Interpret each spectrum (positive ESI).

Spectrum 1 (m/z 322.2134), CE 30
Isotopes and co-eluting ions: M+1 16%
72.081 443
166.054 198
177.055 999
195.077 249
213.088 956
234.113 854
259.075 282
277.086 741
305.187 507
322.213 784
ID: Ion C17H28N3O3+, likely [M+H]+ of C17H27N3O3; structure open. Estimated probability 0.79. Eluted at 8.1 min.
Candidates for C17H27N3O3 [M+H]+, with the chance of each: COc1cc(C=CC(=O)NCCCCNCCCN)ccc1O, p=0.09; COc1cc(C=CC(=O)NCCCNCCCCN)ccc1O (in silico), p=0.06; something else, p=0.85
Peak assignments: 322.213 C17H28N3O3+ (precursor); 305.187 C17H25N2O3+ (loss of NH3); 234.113 C13H16NO3+ (loss of C4H12N2); 195.077 C9H11N2O3+; 177.055 C10H9O3+; 166.054 C11H6N2+•; 72.081 C4H10N+

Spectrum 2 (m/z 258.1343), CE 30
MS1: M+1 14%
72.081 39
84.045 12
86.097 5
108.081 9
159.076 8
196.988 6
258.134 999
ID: Candidate ion formulas, none certain: C12H20NO5+ (score 0.88, explains 74%). Under C12H20NO5+: peaks explained: 108.081 C7H10N+, 86.097 C5H12N+, 84.045 C4H6NO+, 72.081 C4H10N+. Eluted at 8.3 min.

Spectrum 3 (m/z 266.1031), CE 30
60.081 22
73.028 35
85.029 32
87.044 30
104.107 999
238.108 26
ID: Ion formula probably C13H16NO5+. The call may need more than this one scan. The spectrum may be mixed. Eluted at 8.4 min.

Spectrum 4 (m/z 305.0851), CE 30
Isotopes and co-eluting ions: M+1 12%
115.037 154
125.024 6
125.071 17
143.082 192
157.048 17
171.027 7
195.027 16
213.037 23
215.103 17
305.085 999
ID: Ion C10H18NaO9+, likely [M+Na]+ of C10H18O9; structure open. Eluted at 8.5 min.

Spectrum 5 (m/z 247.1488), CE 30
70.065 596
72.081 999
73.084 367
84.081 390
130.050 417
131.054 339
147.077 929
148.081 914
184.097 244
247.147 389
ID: [M+H]+ of C10H19N3O4; a weak lead is H-Val-Gln-OH, CC(C)C(N)C(=O)NC(CCC(N)=O)C(=O)O or something close to it. Class: Carboxylic acids and derivatives. What was isolated is the M+1 isotope of that ion. Estimated probability 0.59. Eluted at 8.6 min.

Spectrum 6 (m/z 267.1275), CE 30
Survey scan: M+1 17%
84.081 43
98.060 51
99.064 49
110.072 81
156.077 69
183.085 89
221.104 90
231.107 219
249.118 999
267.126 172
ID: Composition C10H20NO7+; not identified further. What was isolated is the M+1 isotope of that ion. Eluted at 8.6 min.

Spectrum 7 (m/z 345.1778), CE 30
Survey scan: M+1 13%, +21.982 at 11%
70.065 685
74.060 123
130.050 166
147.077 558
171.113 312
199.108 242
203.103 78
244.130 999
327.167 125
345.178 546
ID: [M+H]+ of C14H24N4O6; a weak lead is Thr-Pro-Gln, CC(O)C(N)C(=O)N1CCCC1C(=O)NC(CCC(N)=O)C(=O)O or something close to it. Class: Polypeptides. Estimated probability 0.50. Eluted at 9.0 min.
Candidates for C14H24N4O6 [M+H]+, with the chance of each: Thr-Pro-Gln, CC(O)C(N)C(=O)N1CCCC1C(=O)NC(CCC(N)=O)C(=O)O, p=0.25; something else, p=0.75
Peak assignments: 345.178 C14H25N4O6+ (precursor); 327.167 C14H23N4O5+ (loss of H2O); 244.130 C10H18N3O4+; 203.103 C8H15N2O4+; 199.108 C9H15N2O3+; 171.113 C8H15N2O2+; 147.077 C5H11N2O3+; 130.050 C5H8NO3+; 74.060 C3H8NO+; 70.065 C4H8N+

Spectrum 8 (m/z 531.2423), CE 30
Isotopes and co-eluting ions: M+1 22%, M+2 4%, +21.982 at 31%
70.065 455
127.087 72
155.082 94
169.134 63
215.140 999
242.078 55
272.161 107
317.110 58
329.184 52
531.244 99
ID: Ion C21H35N6O10+, likely [M+H]+ of C21H34N6O10; structure open. Class: Polypeptides. Estimated probability 0.90. Eluted at 9.1 min.
Candidates for C21H34N6O10 [M+H]+, with the chance of each: CC(C)C(NC(=O)C1CCCN1C(=O)CNC(=O)CNC(=O)C(CC(=O)O)NC(=O)C(N)CO)C(=O)O (in silico), p=0.13; something else, p=0.87
Peak assignments: 531.244 C21H35N6O10+ (precursor); 317.110 C11H17N4O7+; 272.161 C12H22N3O4+; 242.078 C9H12N3O5+; 215.140 C10H19N2O3+; 169.134 C9H17N2O+; 155.082 C7H11N2O2+; 127.087 C6H11N2O+; 70.065 C4H8N+

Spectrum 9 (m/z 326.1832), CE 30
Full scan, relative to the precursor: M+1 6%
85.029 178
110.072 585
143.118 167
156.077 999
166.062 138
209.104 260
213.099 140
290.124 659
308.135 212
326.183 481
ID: [M+H]+ of C14H23N5O4; a weak lead is CCC(C)C(NC(=O)CN)C(=O)NC(Cc1cnc[nH]1)C(=O)O or something close to it. Class: Polypeptides. A better scan would help confirm this. Estimated probability 0.51. Eluted at 9.1 min.
Candidates for C14H23N5O4 [M+H]+, with the chance of each: CCC(C)C(NC(=O)CN)C(=O)NC(Cc1cnc[nH]1)C(=O)O, p=0.31; CC(C)CC(NC(=O)CN)C(=O)NC(Cc1cnc[nH]1)C(=O)O, p=0.04; something else, p=0.65
Peak assignments: 326.183 C14H24N5O4+ (precursor); 213.099 C8H13N4O3+; 209.104 C9H13N4O2+; 166.062 C7H8N3O2+; 156.077 C6H10N3O2+; 143.118 C7H15N2O+; 110.072 C5H8N3+; 85.029 C4H5O2+

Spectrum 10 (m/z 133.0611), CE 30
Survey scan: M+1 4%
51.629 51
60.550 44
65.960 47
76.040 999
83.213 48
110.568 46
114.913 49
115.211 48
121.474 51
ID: Composition C4H9N2O3+; not identified further. Estimated probability 0.99. Eluted at 9.1 min.
Peak assignments: 76.040 C2H6NO2+ (loss of C2H3NO)

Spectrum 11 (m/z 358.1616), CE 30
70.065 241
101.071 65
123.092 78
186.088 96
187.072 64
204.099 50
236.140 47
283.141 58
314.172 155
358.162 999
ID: Losses from the precursor: CO2 to 314.172. Candidate ion formulas, none certain: C15H24N3O7+ (score 0.91, explains 84%). If right, neutral C15H23N3O7, [M+H]+. Under C15H24N3O7+: peaks explained: 314.172 C14H24N3O5+, 236.140 C12H18N3O2+, 204.099 C7H14N3O4+, 187.072 C7H11N2O4+, 186.088 C7H12N3O3+, 123.092 C7H11N2+, 101.071 C4H9N2O+, 70.065 C4H8N+. The spectrum may be mixed. Eluted at 9.2 min.

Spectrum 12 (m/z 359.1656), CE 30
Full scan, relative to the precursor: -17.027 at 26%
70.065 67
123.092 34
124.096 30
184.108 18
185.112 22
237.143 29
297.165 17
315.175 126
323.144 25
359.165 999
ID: Composition C15H24N3O7+; not identified further. What was isolated is the M+1 isotope of that ion. Eluted at 9.2 min.

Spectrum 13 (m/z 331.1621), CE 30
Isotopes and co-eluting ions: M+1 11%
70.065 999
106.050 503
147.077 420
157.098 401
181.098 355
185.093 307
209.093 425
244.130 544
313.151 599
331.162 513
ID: [M+H]+ of C13H22N4O6; a weak lead is Gln-Pro-Ser, NC(=O)CCC(N)C(=O)N1CCCC1C(=O)NC(CO)C(=O)O or something close to it. Class: Polypeptides. Estimated probability 0.51. Eluted at 9.3 min.
Candidates for C13H22N4O6 [M+H]+, with the chance of each: Gln-Pro-Ser, NC(=O)CCC(N)C(=O)N1CCCC1C(=O)NC(CO)C(=O)O, p=0.36; something else, p=0.64
Peak assignments: 331.162 C13H23N4O6+ (precursor); 313.151 C13H21N4O5+ (loss of H2O); 244.130 C10H18N3O4+ (loss of C3H5NO2); 209.093 C10H13N2O3+; 185.093 C8H13N2O3+; 181.098 C9H13N2O2+; 157.098 C7H13N2O2+; 147.077 C5H11N2O3+; 106.050 C3H8NO3+; 70.065 C4H8N+

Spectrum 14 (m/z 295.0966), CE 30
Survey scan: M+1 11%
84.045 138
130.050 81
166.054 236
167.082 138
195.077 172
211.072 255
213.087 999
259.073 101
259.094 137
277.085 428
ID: [M+H]+ of C10H18N2O6S; a weak lead is C[S+]([O-])CCC(NC(=O)C(N)CCC(=O)O)C(=O)O or something close to it. Class: Carboxylic acids and derivatives. Estimated probability 0.52. Eluted at 9.4 min.
Candidates for C10H18N2O6S [M+H]+, with the chance of each: C[S+]([O-])CCC(NC(=O)C(N)CCC(=O)O)C(=O)O, p=0.39; something else, p=0.61
Peak assignments: 213.087 C9H13N2O4+ (loss of CH6O2S); 211.072 C9H11N2O4+ (loss of CH8O2S); 195.077 C9H11N2O3+; 167.082 C8H11N2O2+; 166.054 C5H12NO3S+; 130.050 C5H8NO3+; 84.045 C4H6NO+

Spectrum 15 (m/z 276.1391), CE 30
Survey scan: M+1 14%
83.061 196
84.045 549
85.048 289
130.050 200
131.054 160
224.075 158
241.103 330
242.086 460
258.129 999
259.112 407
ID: Composition C10H19N4O5+; not identified further. What was isolated is the M+1 isotope of that ion. Eluted at 9.4 min.

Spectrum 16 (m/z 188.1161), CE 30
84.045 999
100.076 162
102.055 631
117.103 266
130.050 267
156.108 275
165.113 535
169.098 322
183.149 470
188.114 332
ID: Fragments with one fitting formula: 130.050 C5H8NO3+, 117.103 C5H13N2O+. Eluted at 9.5 min.

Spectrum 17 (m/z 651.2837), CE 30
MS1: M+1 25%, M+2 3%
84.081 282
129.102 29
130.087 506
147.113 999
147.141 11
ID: Candidate ion formulas, none certain: C24H47N2O18+ (score 0.50, explains 96%). Under C24H47N2O18+: assigned ions: 147.113 C6H15N2O2+, 130.087 C6H12NO2+, 84.081 C5H10N+. Eluted at 9.7 min.

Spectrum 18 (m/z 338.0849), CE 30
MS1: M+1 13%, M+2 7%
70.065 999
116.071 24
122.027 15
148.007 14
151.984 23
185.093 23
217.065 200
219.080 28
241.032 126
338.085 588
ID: Ion formula probably C11H20N3O5S2+. Class: Carboxylic acids and derivatives. Estimated probability 0.85. Eluted at 9.9 min.
Candidates for C11H19N3O5S2 [M+H]+, with the chance of each: NC(CSSCC(NC(=O)C1CCCN1)C(=O)O)C(=O)O (in silico), p=0.17; something else, p=0.83
Peak assignments: 338.085 C11H20N3O5S2+ (precursor); 241.032 C6H13N2O4S2+ (loss of C5H7NO); 217.065 C8H13N2O3S+; 70.065 C4H8N+

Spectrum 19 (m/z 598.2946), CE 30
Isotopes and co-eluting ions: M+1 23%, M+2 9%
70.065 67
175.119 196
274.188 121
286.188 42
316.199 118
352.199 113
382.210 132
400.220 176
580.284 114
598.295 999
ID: Ion C23H44N5O13+, likely [M+H]+ of C23H43N5O13; structure open. Estimated probability 0.89. Eluted at 9.9 min.
Peak assignments: 598.295 C23H44N5O13+ (precursor); 580.284 C23H42N5O12+ (loss of H2O); 400.220 C17H30N5O6+; 382.210 C19H30N2O6+•; 352.199 C18H28N2O5+•; 316.199 C13H26N5O4+; 286.188 C12H24N5O3+; 274.188 C11H24N5O3+; 175.119 C6H15N4O2+; 70.065 C4H8N+

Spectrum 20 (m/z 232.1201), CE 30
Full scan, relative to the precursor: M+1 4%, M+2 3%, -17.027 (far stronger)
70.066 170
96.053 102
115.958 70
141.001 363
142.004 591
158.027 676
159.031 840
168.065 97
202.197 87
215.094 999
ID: Losses from the precursor: NH3 to 215.094. Fragments with one fitting formula: 70.066 C4H8N+. Commonly read as 70.066 (proline immonium), though other structures fit. Eluted at 10.1 min.

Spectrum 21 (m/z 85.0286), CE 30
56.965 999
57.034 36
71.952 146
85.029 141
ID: Composition C4H5O2+; not identified further. A better scan would help confirm this. Some main peaks are unassigned, so the spectrum may be mixed. The spectrum may be mixed. Eluted at 10.6 min.

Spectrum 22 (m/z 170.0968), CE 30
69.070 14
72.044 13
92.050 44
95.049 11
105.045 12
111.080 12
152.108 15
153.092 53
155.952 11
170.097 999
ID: Composition C12H12N+; not identified further. Eluted at 15.0 min.

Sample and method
Sample origin: Homo sapiens
Mass spectrometer: Thermo Q Exactive Plus Orbitrap
Method: HILIC, positive mode
Material: jejunum lumen supernatant
Time: time point 13
Sample metadata: factor: Time point 13
Study: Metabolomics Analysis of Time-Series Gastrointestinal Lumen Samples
